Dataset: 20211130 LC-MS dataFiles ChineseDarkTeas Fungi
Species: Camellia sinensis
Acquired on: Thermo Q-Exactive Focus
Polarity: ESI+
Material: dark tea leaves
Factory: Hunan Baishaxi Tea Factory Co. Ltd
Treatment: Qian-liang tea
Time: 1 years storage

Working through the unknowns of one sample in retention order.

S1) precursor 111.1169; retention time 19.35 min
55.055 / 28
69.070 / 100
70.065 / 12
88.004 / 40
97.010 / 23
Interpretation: Neutral losses: C3H6 to 69.070, C4H8 to 55.055. Small ions: 69.070 C5H9+, 55.055 C4H7+.

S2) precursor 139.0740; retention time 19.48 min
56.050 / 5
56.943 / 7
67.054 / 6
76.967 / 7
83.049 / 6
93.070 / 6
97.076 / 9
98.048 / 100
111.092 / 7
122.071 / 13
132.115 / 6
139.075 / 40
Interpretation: Small ions: 122.071 C6H8N3+, 97.076 C5H9N2+, 93.070 C7H9+, 83.049 C5H7O+, 67.054 C5H7+.

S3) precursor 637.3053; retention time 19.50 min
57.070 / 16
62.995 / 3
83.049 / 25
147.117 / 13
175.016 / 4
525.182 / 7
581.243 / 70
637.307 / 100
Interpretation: Tentative composition C33H51O8P2+. This ion alone may not settle the call. Estimated probability 0.76.
Fragment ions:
  m/z 637.307 C33H51O8P2+ precursor
  m/z 581.243 C29H43O8P2+
  m/z 525.182 C25H35O8P2+
  m/z 175.016 C6H8O4P+
  m/z 147.117 C11H15+
  m/z 83.049 C5H7O+
  m/z 57.070 C4H9+

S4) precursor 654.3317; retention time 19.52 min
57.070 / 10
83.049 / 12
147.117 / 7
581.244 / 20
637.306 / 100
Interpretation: [M+NH4]+ of C33H50O8P2; best candidate, uncertain: CC(C)(C)c1ccc(OP2(=O)OCC3(CO2)COP(=O)(Oc2ccc(C(C)(C)C)cc2C(C)(C)C)OC3)c(C(C)(C)C)c1. Estimated probability 0.58.
Fragment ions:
  m/z 637.306 C33H51O8P2+
  m/z 581.244 C29H43O8P2+
  m/z 147.117 C11H15+
  m/z 83.049 C5H7O+
  m/z 57.070 C4H9+
Chance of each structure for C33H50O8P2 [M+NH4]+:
  CC(C)(C)c1ccc(OP2(=O)OCC3(CO2)COP(=O)(Oc2ccc(C(C)(C)C)cc2C(C)(C)C)OC3)c(C(C)(C)C)c1, p=58%
  not listed, p=42%

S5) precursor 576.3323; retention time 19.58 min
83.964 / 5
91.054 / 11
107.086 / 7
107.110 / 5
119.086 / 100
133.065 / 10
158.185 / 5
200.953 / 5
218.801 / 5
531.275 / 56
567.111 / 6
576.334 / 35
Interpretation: Tentative composition C35H46NO6+. This scan alone may not settle the call. Estimated probability 0.88.
Fragment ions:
  m/z 576.334 C35H46NO6+ precursor
  m/z 531.275 C33H39O6+
  m/z 133.065 C9H9O+
  m/z 119.086 C9H11+
  m/z 107.086 C8H11+
  m/z 91.054 C7H7+

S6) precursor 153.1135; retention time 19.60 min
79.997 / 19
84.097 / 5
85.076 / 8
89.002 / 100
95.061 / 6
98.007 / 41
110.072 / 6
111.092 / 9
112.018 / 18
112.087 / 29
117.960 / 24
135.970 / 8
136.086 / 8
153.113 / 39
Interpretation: Composition C7H13N4+; not identified further. This scan alone may not settle the call. Some main peaks are unassigned, so the spectrum may be mixed.

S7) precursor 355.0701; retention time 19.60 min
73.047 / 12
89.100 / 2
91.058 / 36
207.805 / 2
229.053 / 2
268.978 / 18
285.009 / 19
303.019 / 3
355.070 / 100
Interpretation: Likely siloxane background ion. Estimated probability 0.95.

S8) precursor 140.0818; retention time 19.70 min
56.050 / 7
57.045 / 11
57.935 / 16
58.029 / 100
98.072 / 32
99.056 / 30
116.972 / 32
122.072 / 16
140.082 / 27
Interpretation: Ion C6H10N3O+, likely [M+H]+ of C6H9N3O; structure open. Estimated probability 0.88.
Fragment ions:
  m/z 140.082 C6H10N3O+ precursor
  m/z 122.072 C6H8N3+
  m/z 99.056 C4H7N2O+
  m/z 98.072 C4H8N3+
  m/z 58.029 C2H4NO+
  m/z 57.045 C2H5N2+
  m/z 56.050 C3H6N+
Chance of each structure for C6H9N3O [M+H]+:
  2-methoxy-4,6-dimethyl-1,3,5-triazine, COc1nc(C)nc(C)n1, p=15%
  not listed, p=85%
